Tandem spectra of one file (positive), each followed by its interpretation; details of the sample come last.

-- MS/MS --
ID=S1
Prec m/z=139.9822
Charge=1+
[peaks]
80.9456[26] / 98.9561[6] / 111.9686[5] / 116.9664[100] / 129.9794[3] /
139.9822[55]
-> Reads as inorganic or metal-containing ion. Confidence 0.80. Observed at 586 s.

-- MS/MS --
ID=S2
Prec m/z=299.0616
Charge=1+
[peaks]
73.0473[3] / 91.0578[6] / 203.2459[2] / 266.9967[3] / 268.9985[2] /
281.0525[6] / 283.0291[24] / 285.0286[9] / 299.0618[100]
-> Reads as metal adduct ion. Confidence 0.52. Observed at 592 s.

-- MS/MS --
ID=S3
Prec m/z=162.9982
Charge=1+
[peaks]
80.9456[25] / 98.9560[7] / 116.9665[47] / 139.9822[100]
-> Reads as inorganic or metal-containing ion. Confidence 0.80. Observed at 599 s.

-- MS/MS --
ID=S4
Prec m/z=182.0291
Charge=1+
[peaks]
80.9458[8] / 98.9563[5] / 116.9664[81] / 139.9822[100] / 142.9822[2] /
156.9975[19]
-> Reads as inorganic or metal-containing ion. Confidence 0.80. Observed at 595 s.

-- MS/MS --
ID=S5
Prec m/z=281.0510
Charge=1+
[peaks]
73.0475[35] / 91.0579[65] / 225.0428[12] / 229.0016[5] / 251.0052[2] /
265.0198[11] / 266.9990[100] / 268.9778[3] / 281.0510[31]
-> Reads as siloxane background ion. Confidence 0.95. Observed at 587 s.

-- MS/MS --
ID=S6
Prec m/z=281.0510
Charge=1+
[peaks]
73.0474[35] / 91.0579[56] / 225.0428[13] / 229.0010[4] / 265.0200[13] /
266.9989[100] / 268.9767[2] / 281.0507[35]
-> Reads as siloxane background ion. Confidence 0.95. Observed at 592 s.

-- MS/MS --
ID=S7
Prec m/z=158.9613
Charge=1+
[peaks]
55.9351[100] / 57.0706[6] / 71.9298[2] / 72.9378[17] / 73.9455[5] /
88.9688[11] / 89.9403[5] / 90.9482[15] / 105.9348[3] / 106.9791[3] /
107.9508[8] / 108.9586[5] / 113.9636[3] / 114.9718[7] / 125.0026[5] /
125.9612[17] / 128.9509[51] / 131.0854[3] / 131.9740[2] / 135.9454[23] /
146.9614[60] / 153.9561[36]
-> Reads as inorganic or metal-containing ion. Confidence 0.80. Observed at 591 s.

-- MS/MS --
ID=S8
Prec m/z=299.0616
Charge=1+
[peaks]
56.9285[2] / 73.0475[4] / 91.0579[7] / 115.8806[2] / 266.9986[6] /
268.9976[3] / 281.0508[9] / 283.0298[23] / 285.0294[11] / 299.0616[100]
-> Reads as metal adduct ion. Confidence 0.52. Observed at 598 s.

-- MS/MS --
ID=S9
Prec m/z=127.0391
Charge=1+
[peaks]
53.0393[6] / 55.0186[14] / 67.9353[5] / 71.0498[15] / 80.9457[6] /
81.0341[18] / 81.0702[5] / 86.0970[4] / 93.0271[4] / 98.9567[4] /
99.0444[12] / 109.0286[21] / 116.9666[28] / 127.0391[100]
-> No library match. No confident formula. Losses from the precursor: H2O to 109.0286, CO to 99.0444, CH2O2 to 81.0341, C2H2O3 to 53.0393. Low-mass fragments fit 109.0286 C6H5O2+, 99.0444 C5H7O2+, 81.0341 C5H5O+, 71.0498 C4H7O+. Observed at 593 s.

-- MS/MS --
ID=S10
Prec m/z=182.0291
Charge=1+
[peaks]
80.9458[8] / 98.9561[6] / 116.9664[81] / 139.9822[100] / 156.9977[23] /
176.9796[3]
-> Reads as inorganic or metal-containing ion. Confidence 0.80. Observed at 600 s.

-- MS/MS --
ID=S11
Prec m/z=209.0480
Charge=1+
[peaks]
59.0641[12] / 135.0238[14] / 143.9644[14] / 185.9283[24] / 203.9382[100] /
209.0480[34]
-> Reads as inorganic or metal-containing ion. This scan alone may not settle the call. Confidence 0.78. Observed at 594 s.

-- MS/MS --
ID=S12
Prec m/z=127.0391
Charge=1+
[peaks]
53.0394[8] (C4H5+) / 55.0188[16] (C3H3O+) / 67.9359[9] / 69.0344[5] (C4H5O+) / 71.0501[15] (C4H7O+) /
80.9458[8] / 81.0339[19] (C5H5O+) / 99.0448[13] (C5H7O2+) / 109.0287[24] (C6H5O2+) / 116.9661[25] /
127.0392[100] (C6H7O3+ (precursor))
-> The ion is C6H7O3+. This scan alone may not settle the call. Confidence 0.97. Observed at 599 s.

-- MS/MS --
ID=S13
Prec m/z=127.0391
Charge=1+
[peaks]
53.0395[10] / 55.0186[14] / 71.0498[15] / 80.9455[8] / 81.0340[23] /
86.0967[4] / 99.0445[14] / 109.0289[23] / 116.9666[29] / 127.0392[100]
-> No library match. No confident formula. Losses from the precursor: H2O to 109.0289, CO to 99.0445, CH2O2 to 81.0340, C2H2O3 to 53.0395. Low-mass fragments fit 109.0289 C6H5O2+, 99.0445 C5H7O2+, 81.0340 C5H5O+, 71.0498 C4H7O+. Observed at 583 s.

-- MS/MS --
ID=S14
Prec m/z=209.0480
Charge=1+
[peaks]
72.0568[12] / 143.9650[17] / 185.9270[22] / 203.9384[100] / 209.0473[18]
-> Reads as inorganic or metal-containing ion. This scan alone may not settle the call. Confidence 0.78. Observed at 599 s.

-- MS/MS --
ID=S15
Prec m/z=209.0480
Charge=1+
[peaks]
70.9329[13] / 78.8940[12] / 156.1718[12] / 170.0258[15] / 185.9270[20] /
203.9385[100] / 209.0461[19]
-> Reads as inorganic or metal-containing ion. This scan alone may not settle the call. Confidence 0.78. Observed at 583 s.

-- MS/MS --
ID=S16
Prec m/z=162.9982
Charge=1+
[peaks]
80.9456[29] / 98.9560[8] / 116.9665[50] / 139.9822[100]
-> Reads as inorganic or metal-containing ion. Confidence 0.80. Observed at 588 s.

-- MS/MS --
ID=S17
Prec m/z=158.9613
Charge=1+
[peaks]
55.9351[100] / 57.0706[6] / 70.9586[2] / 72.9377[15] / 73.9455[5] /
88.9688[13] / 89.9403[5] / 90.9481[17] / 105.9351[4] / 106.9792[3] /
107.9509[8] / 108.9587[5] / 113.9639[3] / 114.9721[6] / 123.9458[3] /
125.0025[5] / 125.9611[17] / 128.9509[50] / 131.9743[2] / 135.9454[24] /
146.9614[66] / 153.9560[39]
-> Reads as inorganic or metal-containing ion. Confidence 0.80. Observed at 586 s.

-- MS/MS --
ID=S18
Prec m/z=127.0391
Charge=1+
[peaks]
53.0393[8] (C4H5+) / 55.0186[12] (C3H3O+) / 67.9354[8] / 71.0498[12] (C4H7O+) / 80.9455[6] /
81.0339[17] (C5H5O+) / 81.0705[4] / 93.0370[3] / 99.0443[13] (C5H7O2+) / 109.0288[20] (C6H5O2+) /
116.9663[25] / 127.0392[100] (C6H7O3+ (precursor))
-> The ion is C6H7O3+. Confidence 1.00. Observed at 588 s.

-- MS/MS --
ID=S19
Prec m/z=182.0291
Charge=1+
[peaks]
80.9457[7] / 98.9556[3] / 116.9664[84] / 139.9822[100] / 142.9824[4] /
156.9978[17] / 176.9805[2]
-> Reads as inorganic or metal-containing ion. Confidence 0.80. Observed at 590 s.

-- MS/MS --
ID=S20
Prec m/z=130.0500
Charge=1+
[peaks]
56.0502[3] / 84.0449[100] (C4H6NO+) / 97.0081[19] / 120.0236[5] / 130.0498[10] (C5H8NO3+ (precursor))
-> Ion C5H8NO3+, likely [M+H]+ of C5H7NO3; structure open. Confidence 0.85. Observed at 587 s.
Structure candidates for C5H7NO3 [M+H]+, most likely first: 27% Pyroglutamic acid, O=C1CCC(C(=O)O)N1; 3% 4-Oxoproline, O=C1CNC(C(=O)O)C1; 70% something else

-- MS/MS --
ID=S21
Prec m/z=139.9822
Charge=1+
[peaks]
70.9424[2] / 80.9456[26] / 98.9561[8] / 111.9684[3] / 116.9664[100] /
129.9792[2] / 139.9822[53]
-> Reads as inorganic or metal-containing ion. Confidence 0.80. Observed at 592 s.

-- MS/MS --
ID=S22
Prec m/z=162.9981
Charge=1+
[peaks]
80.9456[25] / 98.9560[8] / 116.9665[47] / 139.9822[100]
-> Reads as inorganic or metal-containing ion. Confidence 0.80. Observed at 593 s.

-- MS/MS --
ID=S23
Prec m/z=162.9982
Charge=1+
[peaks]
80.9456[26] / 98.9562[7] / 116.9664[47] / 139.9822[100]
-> Reads as inorganic or metal-containing ion. Confidence 0.80. Observed at 583 s.

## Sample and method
The study covers: Botrytis cinerea, Bacillus subtilis
MS platform: Q Exactive HF
Study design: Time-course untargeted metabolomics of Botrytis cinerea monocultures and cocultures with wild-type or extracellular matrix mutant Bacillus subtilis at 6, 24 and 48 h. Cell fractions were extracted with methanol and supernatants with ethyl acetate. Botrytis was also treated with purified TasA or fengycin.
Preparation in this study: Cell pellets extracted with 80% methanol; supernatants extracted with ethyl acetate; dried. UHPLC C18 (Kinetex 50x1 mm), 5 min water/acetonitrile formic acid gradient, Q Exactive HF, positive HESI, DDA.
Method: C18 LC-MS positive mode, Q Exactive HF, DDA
Title: Botrytis-Bacillus - Interaction
